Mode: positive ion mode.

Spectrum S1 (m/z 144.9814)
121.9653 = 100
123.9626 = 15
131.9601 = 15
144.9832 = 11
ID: Likely inorganic or metal-containing ion. Estimated probability 0.80. It comes off at 571 s.

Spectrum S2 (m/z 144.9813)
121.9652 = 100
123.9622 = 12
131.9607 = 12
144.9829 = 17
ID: Likely inorganic or metal-containing ion. Estimated probability 0.80. It comes off at 567 s.

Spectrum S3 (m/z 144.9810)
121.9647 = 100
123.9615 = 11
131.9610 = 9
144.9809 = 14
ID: Likely inorganic or metal-containing ion. Estimated probability 0.80. It comes off at 570 s.

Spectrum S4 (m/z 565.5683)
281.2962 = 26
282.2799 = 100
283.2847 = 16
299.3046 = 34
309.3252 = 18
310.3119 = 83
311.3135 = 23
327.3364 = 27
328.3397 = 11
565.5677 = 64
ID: Likely N-[2-(hexadecanoylamino)ethyl]octadecanamide, CCCCCCCCCCCCCCCCCC(=O)NCCNC(=O)CCCCCCCCCCCCCCC or a close isomer (C36H72N2O2, [M+H]+). Likely class: Fatty Acyls. Estimated probability 0.73. It comes off at 566 s.
Chance of each structure for C36H72N2O2 [M+H]+: N-[2-(hexadecanoylamino)ethyl]octadecanamide, CCCCCCCCCCCCCCCCCC(=O)NCCNC(=O)CCCCCCCCCCCCCCC 73% | not listed 27%
Fragment ions: 281.2962 C18H37N2+ | 282.2799 C18H36NO+ | 299.3046 C18H39N2O+ | 309.3252 C20H41N2+ | 327.3364 C20H43N2O+ | 565.5677 C36H73N2O2+ precursor

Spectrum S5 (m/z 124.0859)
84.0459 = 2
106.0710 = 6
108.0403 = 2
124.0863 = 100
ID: The ion is C6H10N3+. A better scan would help confirm this. It comes off at 556 s.

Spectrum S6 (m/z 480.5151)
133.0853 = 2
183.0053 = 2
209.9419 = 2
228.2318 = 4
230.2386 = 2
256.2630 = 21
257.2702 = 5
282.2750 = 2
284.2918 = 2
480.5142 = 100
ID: Best ion formula, uncertain: C32H66NO+. A better scan would help confirm this. Estimated probability 0.81. It comes off at 562 s.
Chance of each structure for C32H65NO [M+H]+: N-hexadecylhexadecanamide, CCCCCCCCCCCCCCCCNC(=O)CCCCCCCCCCCCCCC 25% | N-octadecyltetradecanamide, CCCCCCCCCCCCCCCCCCNC(=O)CCCCCCCCCCCCC 19% | not listed 56%
Fragment ions: 228.2318 C14H30NO+ | 256.2630 C16H34NO+ | 282.2750 C18H36NO+ | 284.2918 C18H38NO+ | 480.5142 C32H66NO+ precursor

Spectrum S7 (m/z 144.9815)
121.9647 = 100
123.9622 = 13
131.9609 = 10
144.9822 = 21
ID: Likely inorganic or metal-containing ion. Estimated probability 0.80. It comes off at 555 s.

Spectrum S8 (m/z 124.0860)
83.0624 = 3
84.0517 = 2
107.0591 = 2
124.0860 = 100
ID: The ion is C6H10N3+. A better scan would help confirm this. It comes off at 547 s.

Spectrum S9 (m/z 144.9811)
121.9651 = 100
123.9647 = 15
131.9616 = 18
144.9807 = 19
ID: Likely inorganic or metal-containing ion. Estimated probability 0.80. It comes off at 571 s.

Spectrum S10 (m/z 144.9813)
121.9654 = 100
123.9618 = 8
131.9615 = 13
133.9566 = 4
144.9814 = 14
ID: Likely inorganic or metal-containing ion. Estimated probability 0.80. It comes off at 574 s.

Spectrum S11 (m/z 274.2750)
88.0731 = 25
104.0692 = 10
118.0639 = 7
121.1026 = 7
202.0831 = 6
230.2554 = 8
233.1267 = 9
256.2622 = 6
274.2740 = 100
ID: Best ion formula, uncertain: C16H36NO2+. It comes off at 575 s.

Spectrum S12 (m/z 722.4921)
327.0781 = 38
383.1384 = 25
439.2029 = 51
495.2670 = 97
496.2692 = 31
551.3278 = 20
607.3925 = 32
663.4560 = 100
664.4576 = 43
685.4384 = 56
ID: Best ion formula, uncertain: C44H69NO5P+. Estimated probability 0.58. It comes off at 571 s.
Fragment ions: 439.2029 C26H32O4P+ | 495.2670 C30H40O4P+ | 551.3278 C34H48O4P+ | 607.3925 C38H56O4P+ | 663.4560 C42H64O4P+ (C2H5NO lost)

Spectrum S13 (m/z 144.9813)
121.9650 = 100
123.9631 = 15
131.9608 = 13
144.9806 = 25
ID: Likely inorganic or metal-containing ion. Estimated probability 0.80. It comes off at 557 s.

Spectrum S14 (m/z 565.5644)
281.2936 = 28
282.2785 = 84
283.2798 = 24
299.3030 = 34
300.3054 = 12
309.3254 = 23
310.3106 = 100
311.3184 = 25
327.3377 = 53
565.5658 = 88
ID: Likely N-[2-(hexadecanoylamino)ethyl]octadecanamide, CCCCCCCCCCCCCCCCCC(=O)NCCNC(=O)CCCCCCCCCCCCCCC or a close isomer (C36H72N2O2, [M+H]+). Estimated probability 0.72. It comes off at 564 s.
Chance of each structure for C36H72N2O2 [M+H]+: N-[2-(hexadecanoylamino)ethyl]octadecanamide, CCCCCCCCCCCCCCCCCC(=O)NCCNC(=O)CCCCCCCCCCCCCCC 72% | not listed 28%
Fragment ions: 281.2936 C18H37N2+ | 282.2785 C18H36NO+ | 299.3030 C18H39N2O+ | 309.3254 C20H41N2+ | 310.3106 C20H40NO+ | 327.3377 C20H43N2O+ | 565.5658 C36H73N2O2+ precursor

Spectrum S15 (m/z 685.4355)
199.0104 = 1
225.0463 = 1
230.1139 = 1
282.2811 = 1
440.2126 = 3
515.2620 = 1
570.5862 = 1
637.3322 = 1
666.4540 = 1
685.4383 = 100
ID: The ion is C42H63NaO4P+. This ion alone may not settle the call. It comes off at 570 s.

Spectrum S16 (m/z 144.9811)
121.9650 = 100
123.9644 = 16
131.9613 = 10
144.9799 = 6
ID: Likely inorganic or metal-containing ion. A better scan would help confirm this. Estimated probability 0.78. It comes off at 568 s.

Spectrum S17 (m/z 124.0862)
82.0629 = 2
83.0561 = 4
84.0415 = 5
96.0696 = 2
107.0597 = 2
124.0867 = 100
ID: Best ion formula, uncertain: C6H10N3+. It comes off at 544 s.

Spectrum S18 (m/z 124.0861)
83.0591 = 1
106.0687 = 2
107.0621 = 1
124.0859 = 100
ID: Best ion formula, uncertain: C6H10N3+. It comes off at 560 s.

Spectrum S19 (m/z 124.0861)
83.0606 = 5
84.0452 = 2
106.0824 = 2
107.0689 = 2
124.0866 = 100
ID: Best ion formula, uncertain: C6H10N3+. It comes off at 563 s.

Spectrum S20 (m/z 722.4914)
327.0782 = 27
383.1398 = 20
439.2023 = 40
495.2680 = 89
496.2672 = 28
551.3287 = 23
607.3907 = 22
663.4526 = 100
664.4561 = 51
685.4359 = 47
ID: Best ion formula, uncertain: C44H69NO5P+. Estimated probability 0.58. It comes off at 573 s.
Fragment ions: 439.2023 C26H32O4P+ | 495.2680 C30H40O4P+ | 551.3287 C34H48O4P+ | 607.3907 C38H56O4P+ | 663.4526 C42H64O4P+ (C2H5NO lost)

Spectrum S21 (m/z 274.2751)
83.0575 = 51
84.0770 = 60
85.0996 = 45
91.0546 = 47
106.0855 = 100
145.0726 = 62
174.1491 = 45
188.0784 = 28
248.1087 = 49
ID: Best ion formula, uncertain: C16H36NO2+. It comes off at 571 s.

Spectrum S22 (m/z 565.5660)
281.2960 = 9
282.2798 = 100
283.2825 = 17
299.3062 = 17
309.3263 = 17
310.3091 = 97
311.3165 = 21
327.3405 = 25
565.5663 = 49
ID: Likely N-[2-(hexadecanoylamino)ethyl]octadecanamide, CCCCCCCCCCCCCCCCCC(=O)NCCNC(=O)CCCCCCCCCCCCCCC or a close isomer (C36H72N2O2, [M+H]+). Likely class: Fatty Acyls. Estimated probability 0.73. It comes off at 565 s.
Chance of each structure for C36H72N2O2 [M+H]+: N-[2-(hexadecanoylamino)ethyl]octadecanamide, CCCCCCCCCCCCCCCCCC(=O)NCCNC(=O)CCCCCCCCCCCCCCC 73% | not listed 27%
Fragment ions: 281.2960 C18H37N2+ | 282.2798 C18H36NO+ | 299.3062 C18H39N2O+ | 309.3263 C20H41N2+ | 310.3091 C20H40NO+ | 565.5663 C36H73N2O2+ precursor

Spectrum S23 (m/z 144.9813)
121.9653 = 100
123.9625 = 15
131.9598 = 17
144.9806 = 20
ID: Likely inorganic or metal-containing ion. Estimated probability 0.80. It comes off at 566 s.

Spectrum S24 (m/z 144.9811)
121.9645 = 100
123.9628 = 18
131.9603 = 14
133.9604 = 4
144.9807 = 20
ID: Likely inorganic or metal-containing ion. A better scan would help confirm this. Estimated probability 0.78. It comes off at 569 s.

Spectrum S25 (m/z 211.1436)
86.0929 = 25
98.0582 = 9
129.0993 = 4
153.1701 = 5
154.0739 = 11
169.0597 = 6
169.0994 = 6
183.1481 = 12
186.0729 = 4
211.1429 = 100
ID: The ion is C11H19N2O2+. It comes off at 551 s.

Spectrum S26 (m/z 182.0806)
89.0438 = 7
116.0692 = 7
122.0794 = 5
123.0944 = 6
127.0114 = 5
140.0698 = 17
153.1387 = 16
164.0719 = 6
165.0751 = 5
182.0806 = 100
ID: Best ion formula, uncertain: C9H12NO3+. A better scan would help confirm this. It comes off at 555 s.

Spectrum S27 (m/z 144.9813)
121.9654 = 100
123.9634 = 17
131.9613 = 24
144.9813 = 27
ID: Likely inorganic or metal-containing ion. Estimated probability 0.80. It comes off at 567 s.

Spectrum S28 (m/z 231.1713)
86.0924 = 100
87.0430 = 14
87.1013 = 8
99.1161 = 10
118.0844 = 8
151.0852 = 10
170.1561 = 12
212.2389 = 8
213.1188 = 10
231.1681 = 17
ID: Likely formula C11H22N2O3 ([M+H]+, ion C11H23N2O3+). It comes off at 560 s.

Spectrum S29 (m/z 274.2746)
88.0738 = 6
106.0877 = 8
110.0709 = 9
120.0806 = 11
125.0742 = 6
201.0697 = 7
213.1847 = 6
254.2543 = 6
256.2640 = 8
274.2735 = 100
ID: Best ion formula, uncertain: C16H36NO2+. It comes off at 570 s.

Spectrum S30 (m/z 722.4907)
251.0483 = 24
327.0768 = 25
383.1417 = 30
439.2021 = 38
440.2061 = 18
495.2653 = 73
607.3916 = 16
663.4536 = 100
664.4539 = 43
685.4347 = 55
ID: Best ion formula, uncertain: C44H69NO5P+. Estimated probability 0.58. It comes off at 574 s.
Fragment ions: 439.2021 C26H32O4P+ | 495.2653 C30H40O4P+ | 607.3916 C38H56O4P+ | 663.4536 C42H64O4P+ (C2H5NO lost)

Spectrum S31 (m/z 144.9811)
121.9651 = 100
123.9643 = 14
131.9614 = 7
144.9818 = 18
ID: Likely inorganic or metal-containing ion. A better scan would help confirm this. Estimated probability 0.77. It comes off at 557 s.

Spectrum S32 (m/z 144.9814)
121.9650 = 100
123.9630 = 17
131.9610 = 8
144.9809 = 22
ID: Likely inorganic or metal-containing ion. Estimated probability 0.80. It comes off at 561 s.

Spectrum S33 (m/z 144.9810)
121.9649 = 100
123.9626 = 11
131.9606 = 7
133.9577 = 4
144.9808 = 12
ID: Likely inorganic or metal-containing ion. A better scan would help confirm this. Estimated probability 0.78. It comes off at 569 s.

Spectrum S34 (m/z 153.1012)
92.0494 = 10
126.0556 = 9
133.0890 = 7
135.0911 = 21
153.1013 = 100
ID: Best ion formula, uncertain: C8H13N2O+. Estimated probability 0.52. It comes off at 556 s.
Chance of each structure for C8H12N2O [M+H]+: 1-(2,6-diaminophenyl)ethanol, CC(O)c1c(N)cccc1N 10% | not listed 90%
Fragment ions: 92.0494 C6H6N+ (C2H7NO lost) | 135.0911 C8H11N2+ (H2O lost) | 153.1013 C8H13N2O+ precursor

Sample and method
Organism or sample type: Escherichia coli
Instrument: maXis 4G
Sample: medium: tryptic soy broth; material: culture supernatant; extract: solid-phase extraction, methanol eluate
Title: AMG Bloom Attack
Tags: bacteria, cultures, bloom
